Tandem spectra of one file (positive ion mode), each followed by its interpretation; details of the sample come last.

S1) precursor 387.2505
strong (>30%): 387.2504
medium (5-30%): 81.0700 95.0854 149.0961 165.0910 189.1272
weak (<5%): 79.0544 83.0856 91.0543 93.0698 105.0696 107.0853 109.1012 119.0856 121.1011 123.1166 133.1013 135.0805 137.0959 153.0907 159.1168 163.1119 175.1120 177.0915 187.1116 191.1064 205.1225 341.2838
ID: Small ions: 163.1119 C11H15O+, 159.1168 C12H15+, 149.0961 C10H13O+, 137.0959 C9H13O+, 135.0805 C9H11O+, 133.1013 C10H13+, 123.1166 C9H15+, 121.1011 C9H13+, 119.0856 C9H11+, 109.1012 C8H13+, 107.0853 C8H11+, 105.0696 C8H9+, 95.0854 C7H11+, 93.0698 C7H9+, 91.0543 C7H7+, 83.0856 C6H11+, 81.0700 C6H9+, 79.0544 C6H7+. Formula candidates: C22H36NaO4+, score 0.12. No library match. It comes off at 807 s.

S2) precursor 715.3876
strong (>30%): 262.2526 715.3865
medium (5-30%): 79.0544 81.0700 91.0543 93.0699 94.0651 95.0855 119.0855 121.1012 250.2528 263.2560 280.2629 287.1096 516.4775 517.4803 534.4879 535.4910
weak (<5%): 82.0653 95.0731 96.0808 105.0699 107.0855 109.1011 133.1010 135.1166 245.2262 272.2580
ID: Best ion formula, uncertain: C34H60NaO14+. Much of the strong signal is not assigned to this ion. It comes off at 811 s.

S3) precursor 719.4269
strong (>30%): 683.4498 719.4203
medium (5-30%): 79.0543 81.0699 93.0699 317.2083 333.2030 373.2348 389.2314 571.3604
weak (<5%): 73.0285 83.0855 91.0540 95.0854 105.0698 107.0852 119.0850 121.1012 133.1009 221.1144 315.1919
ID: Mass differences fit HCl to 683.4498. Small ions: 107.0852 C8H11+, 95.0854 C7H11+, 93.0699 C7H9+, 81.0699 C6H9+, 79.0543 C6H7+. Formula: undetermined. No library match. It comes off at 817 s.

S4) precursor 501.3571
strong (>30%): 79.0544 [C6H7+] 81.0701 [C6H9+] 91.0543 [C7H7+] 93.0700 [C7H9+] 107.0856 [C8H11+] 121.1011 [C9H13+] 501.3578 [C31H49O5+ (precursor)]
medium (5-30%): 83.0492 [C5H7O+] 83.0857 [C6H11+] 95.0491 [C6H7O+] 95.0856 [C7H11+] 97.0650 [C6H9O+] 105.0700 [C8H9+] 109.0644 [C7H9O+] 109.1011 [C8H13+] 117.0698 [C9H9+] 119.0856 [C9H11+] 131.0855 [C10H11+] 133.1013 [C10H13+] 135.1169 [C10H15+] 145.1013 [C11H13+] 147.1169 [C11H15+] 149.1326 [C11H17+] 159.1171 [C12H15+] 173.1324 [C13H17+] 195.1381 [C12H19O2+] 409.3107 [C28H41O2+ (loss of C3H8O3)] 447.3471 [C28H47O4+ (loss of C3H2O)]
ID: Best ion formula, uncertain: C31H49O5+. It comes off at 840 s.

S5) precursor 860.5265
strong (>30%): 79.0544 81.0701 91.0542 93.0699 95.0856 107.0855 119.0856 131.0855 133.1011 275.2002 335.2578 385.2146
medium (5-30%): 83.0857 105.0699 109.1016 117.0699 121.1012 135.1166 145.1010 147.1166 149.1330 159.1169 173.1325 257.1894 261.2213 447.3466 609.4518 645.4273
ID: Small ions: 173.1325 C13H17+, 159.1169 C12H15+, 149.1330 C11H17+, 147.1166 C11H15+, 145.1010 C11H13+, 135.1166 C10H15+, 133.1011 C10H13+, 131.0855 C10H11+, 121.1012 C9H13+, 119.0856 C9H11+, 117.0699 C9H9+, 109.1016 C8H13+, 107.0855 C8H11+, 105.0699 C8H9+, 95.0856 C7H11+, 93.0699 C7H9+, 91.0542 C7H7+, 83.0857 C6H11+, 81.0701 C6H9+, 79.0544 C6H7+. Formula: undetermined. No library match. It comes off at 846 s.

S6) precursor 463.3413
strong (>30%): 79.0545 [C6H7+] 81.0700 [C6H9+] 91.0543 [C7H7+] 93.0698 [C7H9+] 95.0854 [C7H11+] 105.0701 [C8H9+] 107.0854 [C8H11+] 109.1010 [C8H13+] 119.0857 [C9H11+] 131.0857 [C10H11+] 145.1012 [C11H13+] 353.2458 371.2565 417.2992 [C26H41O4+ (loss of C2H6O)]
medium (5-30%): 83.0856 [C6H11+] 117.0697 [C9H9+] 121.1014 [C9H13+] 123.1168 [C9H15+] 133.1012 [C10H13+] 143.0854 [C11H11+] 149.0959 [C10H13O+] 155.0854 [C12H11+] 159.1166 [C12H15+] 171.1170 [C13H15+] 173.1323 [C13H17+] 183.1166 [C14H15+] 335.2357 463.3360
ID: Best ion formula, uncertain: C28H47O5+. Estimated probability 0.81. It comes off at 857 s.

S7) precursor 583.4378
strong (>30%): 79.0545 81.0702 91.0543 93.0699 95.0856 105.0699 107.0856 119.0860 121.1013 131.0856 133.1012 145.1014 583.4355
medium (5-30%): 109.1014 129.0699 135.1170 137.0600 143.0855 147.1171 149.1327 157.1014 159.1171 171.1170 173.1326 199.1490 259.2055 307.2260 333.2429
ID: Small ions: 173.1326 C13H17+, 171.1170 C13H15+, 159.1171 C12H15+, 157.1014 C12H13+, 149.1327 C11H17+, 147.1171 C11H15+, 145.1014 C11H13+, 143.0855 C11H11+, 137.0600 C8H9O2+, 135.1170 C10H15+, 133.1012 C10H13+, 131.0856 C10H11+, 129.0699 C10H9+, 121.1013 C9H13+, 119.0860 C9H11+, 109.1014 C8H13+, 107.0856 C8H11+, 105.0699 C8H9+, 95.0856 C7H11+, 93.0699 C7H9+, 91.0543 C7H7+, 81.0702 C6H9+, 79.0545 C6H7+. Formula candidates: C34H63O5S+, score 0.13. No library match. It comes off at 874 s.

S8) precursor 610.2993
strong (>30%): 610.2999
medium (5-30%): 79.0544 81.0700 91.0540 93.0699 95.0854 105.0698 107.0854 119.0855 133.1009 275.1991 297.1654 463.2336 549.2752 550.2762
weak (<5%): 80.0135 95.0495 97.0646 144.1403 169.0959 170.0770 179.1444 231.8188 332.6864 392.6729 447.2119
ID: Small ions: 133.1009 C10H13+, 119.0855 C9H11+, 107.0854 C8H11+, 105.0698 C8H9+, 97.0646 C6H9O+, 95.0854 C7H11+, 95.0495 C6H7O+, 93.0699 C7H9+, 91.0540 C7H7+, 81.0700 C6H9+, 80.0135 C4H2NO+, 79.0544 C6H7+. Formula: undetermined. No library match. It comes off at 901 s.

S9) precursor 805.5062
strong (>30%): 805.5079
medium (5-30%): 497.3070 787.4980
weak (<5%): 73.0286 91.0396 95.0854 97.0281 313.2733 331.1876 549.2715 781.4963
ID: Mass differences fit H2O to 787.4980. Small ions: 95.0854 C7H11+, 91.0396 C3H7O3+, 73.0286 C3H5O2+. Formula: undetermined. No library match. It comes off at 917 s.

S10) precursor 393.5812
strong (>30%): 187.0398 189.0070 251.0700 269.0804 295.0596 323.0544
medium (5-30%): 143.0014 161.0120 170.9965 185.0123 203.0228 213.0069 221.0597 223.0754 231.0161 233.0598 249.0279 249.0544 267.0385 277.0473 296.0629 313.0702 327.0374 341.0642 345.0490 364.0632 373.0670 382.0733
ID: Formula: undetermined. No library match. It comes off at 933 s.

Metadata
Source: Solanum lycopersicum
Acquired on: Q Exactive
Preparation in this study: Extraction with methanol-water (1:1), amitriptyline internal standard, Scherzo column, Q Exactive, positive electrospray ionization.
Time: 3 days post planting
Method: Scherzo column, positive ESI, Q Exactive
Material: Seedling
Extract: methanol-water (1:1)
Dataset: Tomato Endophyte Positive Mode
MassIVE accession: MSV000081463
